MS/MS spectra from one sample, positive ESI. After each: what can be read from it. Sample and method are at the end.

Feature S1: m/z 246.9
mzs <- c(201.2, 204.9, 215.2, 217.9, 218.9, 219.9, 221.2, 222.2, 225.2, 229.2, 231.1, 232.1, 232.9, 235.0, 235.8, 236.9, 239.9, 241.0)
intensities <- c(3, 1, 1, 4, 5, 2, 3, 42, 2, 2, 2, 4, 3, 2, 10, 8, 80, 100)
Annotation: Reads as inorganic or metal-containing ion. Observed at 90 s.

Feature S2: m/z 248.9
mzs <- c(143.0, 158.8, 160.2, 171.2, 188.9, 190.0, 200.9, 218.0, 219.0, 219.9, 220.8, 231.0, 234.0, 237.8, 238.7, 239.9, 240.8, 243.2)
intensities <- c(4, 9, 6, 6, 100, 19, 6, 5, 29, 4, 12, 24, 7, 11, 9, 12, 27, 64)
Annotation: Reads as inorganic or metal-containing ion. Observed at 91 s.

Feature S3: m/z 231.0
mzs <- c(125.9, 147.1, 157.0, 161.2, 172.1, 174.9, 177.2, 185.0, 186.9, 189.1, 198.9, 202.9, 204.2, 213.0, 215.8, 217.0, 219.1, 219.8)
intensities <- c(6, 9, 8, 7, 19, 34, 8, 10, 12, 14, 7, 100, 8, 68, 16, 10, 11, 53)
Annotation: Reads as inorganic or metal-containing ion. Observed at 120 s.

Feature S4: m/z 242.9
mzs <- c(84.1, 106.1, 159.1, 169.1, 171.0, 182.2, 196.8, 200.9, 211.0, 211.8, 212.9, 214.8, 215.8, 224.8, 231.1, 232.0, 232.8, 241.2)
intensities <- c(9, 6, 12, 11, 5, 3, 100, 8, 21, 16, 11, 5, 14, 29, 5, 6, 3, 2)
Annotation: Reads as inorganic or metal-containing ion. Observed at 126 s.

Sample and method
Species: Hyalidium penicilliforme
Acquired on: LTQ Advantage Max spectrometer
Sample metadata: method: LTQ Advantage Max
Project: Cyanobacteria, Hyalidium penicilliforme
